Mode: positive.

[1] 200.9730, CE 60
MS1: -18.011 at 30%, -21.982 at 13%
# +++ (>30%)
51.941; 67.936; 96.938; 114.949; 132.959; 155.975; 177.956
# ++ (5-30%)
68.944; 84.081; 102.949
Likely inorganic or metal-containing ion. tR 1.4 min.

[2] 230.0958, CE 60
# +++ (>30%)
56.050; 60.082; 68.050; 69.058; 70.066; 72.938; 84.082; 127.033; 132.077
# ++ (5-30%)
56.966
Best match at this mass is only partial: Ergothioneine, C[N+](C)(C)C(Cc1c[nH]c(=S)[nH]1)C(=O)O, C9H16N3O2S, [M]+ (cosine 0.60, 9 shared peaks). No confident formula. Low-mass fragments fit 84.082 C5H10N+, 70.066 C4H8N+, 68.050 C4H6N+. Commonly read as 84.082 (lysine or pipecolate immonium), 70.066 (proline immonium), though other structures fit. The spectrum may be mixed. tR 1.9 min.

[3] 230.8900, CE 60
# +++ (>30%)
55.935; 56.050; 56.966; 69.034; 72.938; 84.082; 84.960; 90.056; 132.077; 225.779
Likely inorganic or metal-containing ion. A better scan would help confirm this. tR 2.3 min.

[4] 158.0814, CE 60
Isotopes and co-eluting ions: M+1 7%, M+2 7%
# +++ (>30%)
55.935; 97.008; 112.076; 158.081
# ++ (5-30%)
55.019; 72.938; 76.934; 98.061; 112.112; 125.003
Ion formula C7H12NO3+; adduct and structure open. A better scan would help confirm this. Some main peaks are unassigned, so the spectrum may be mixed. tR 3.0 min.

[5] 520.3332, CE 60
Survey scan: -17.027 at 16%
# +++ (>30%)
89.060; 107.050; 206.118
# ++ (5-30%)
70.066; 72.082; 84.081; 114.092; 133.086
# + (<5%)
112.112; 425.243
Best ion formula, uncertain: C22H50NO12+. This spectrum alone may not be enough to confirm it. tR 3.4 min.
Peak assignments: 89.060 C4H9O2+; 107.050 C7H7O+; 133.086 C6H13O3+; 206.118 C12H16NO2+

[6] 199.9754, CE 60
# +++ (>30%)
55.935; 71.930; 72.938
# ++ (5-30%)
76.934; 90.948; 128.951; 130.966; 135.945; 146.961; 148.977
Likely inorganic or metal-containing ion. The spectrum may be mixed. tR 3.5 min.

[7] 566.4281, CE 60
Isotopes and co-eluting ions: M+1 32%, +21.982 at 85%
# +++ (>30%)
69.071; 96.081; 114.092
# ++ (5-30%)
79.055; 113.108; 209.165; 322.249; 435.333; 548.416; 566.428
Best ion formula, uncertain: C30H56N5O5+. Likely class: Lactams. tR 3.5 min.
Peak assignments: 69.071 C5H9+; 79.055 C6H7+; 96.081 C6H10N+; 113.108 C6H13N2+; 114.092 C6H12NO+; 209.165 C12H21N2O+; 566.428 C30H56N5O5+ (precursor)
Possible structures for C30H55N5O5 [M+H]+ (probability): O=C1CCCCCNC(=O)CCCCCNC(=O)CCCCCNC(=O)CCCCCNC(=O)CCCCCN1 0.48; none of these 0.52

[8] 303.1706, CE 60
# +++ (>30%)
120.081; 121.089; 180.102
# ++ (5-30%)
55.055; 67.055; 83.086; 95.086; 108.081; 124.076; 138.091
Best ion formula, uncertain: C17H23N2O3+. This spectrum alone may not be enough to confirm it. The spectrum may be mixed. tR 3.7 min.
Peak assignments: 55.055 C4H7+; 67.055 C5H7+; 83.086 C6H11+; 95.086 C7H11+; 108.081 C7H10N+; 120.081 C8H10N+; 121.089 C8H11N+•; 124.076 C7H10NO+; 138.091 C8H12NO+; 180.102 C10H14NO2+
Possible structures for C17H22N2O3 [M+H]+ (probability): CCC1=C(C)C(=O)NC1=Cc1[nH]c(C)c(CCC(=O)O)c1C 0.15; CCC1=C(CC)C(=Cc2[nH]cc(CCC(=O)O)c2C)NC1=O 0.03; none of these 0.82

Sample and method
Organism: Rattus norvegicus
MS platform: Thermo Q Exactive Orbitrap
This injection: health: CCl4-induced liver fibrosis; material: feces; time: 2 weeks; treatment: Rhododendron molle extract; dose: 0.07875 g/kg body weight; chromatography: Reversed phase; ACQUITY UPLC HSS T3 (100 x 2.1mm, 1.8um)
Title: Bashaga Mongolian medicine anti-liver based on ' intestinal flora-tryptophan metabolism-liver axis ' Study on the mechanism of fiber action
